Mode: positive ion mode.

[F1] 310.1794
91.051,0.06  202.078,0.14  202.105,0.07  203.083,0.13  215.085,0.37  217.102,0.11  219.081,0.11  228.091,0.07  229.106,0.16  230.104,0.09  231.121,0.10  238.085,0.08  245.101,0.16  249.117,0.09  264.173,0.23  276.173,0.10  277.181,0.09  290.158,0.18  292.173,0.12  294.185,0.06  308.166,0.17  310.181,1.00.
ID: Best ion formula, uncertain: C20H24NO2+. Observed at 2.8 min.

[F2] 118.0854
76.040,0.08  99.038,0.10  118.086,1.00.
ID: Best ion formula, uncertain: C5H12NO2+. A better scan would help confirm this. Observed at 0.7 min.

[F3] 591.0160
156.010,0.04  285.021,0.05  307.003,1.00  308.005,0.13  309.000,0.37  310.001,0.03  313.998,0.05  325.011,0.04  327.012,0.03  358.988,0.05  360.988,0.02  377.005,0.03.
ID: Ion formula C20H18Cl2N8NaO4S2+; adduct and structure open. Observed at 2.5 min.

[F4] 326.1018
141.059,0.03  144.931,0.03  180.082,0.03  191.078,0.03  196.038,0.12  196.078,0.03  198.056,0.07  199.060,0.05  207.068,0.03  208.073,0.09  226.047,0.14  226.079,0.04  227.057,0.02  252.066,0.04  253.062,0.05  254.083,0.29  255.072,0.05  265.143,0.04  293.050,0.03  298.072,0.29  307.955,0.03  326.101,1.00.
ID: Best ion formula, uncertain: C18H16NO5+. A better scan would help confirm this. Observed at 2.0 min.

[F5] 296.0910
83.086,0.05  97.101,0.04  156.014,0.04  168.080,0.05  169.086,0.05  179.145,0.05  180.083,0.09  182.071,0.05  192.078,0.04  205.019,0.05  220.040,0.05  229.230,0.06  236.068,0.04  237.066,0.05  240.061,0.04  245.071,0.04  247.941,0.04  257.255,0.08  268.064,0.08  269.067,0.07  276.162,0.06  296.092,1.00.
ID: Best ion formula, uncertain: C17H14NO4+. A better scan would help confirm this. Observed at 2.1 min.

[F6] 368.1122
137.132,0.02  156.076,0.02  167.032,0.02(C6H8NaO4+)  170.981,0.02  189.051,0.03  198.044,0.02  210.049,0.02  212.065,0.02  217.075,0.02  240.065,0.03(C14H10NO3+ loss of C4H9NaO3)  280.951,0.03  300.084,0.03  322.071,0.02  331.998,0.01  348.122,0.02  348.980,0.02  350.098,0.29(C18H17NNaO5+ loss of H2O)  351.106,0.07(C18H18NNaO5+•)  352.104,0.04  362.312,0.02  366.091,0.03  368.110,1.00(C18H19NNaO6+ (precursor)).
ID: Likely formula C18H19NO6 ([M+Na]+, ion C18H19NNaO6+). This ion alone may not settle the call. Estimated probability 0.79. Observed at 2.8 min.

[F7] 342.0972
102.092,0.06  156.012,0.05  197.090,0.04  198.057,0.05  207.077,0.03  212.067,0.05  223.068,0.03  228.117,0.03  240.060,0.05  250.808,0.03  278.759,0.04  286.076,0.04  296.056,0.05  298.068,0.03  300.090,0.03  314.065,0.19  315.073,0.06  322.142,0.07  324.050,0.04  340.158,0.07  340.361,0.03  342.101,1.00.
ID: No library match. No formula scored well. Neutral losses: C2H4 to 314.065, C2H6O to 296.056. By mass alone: 102.092 C5H12NO+. Observed at 2.7 min.

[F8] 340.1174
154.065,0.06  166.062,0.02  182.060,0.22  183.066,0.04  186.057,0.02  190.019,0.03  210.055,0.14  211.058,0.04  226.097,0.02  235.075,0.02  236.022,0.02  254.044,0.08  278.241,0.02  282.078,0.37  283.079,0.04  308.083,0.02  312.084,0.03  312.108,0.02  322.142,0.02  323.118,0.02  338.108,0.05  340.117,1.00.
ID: Best ion formula, uncertain: C19H18NO5+. A better scan would help confirm this. Observed at 2.6 min.
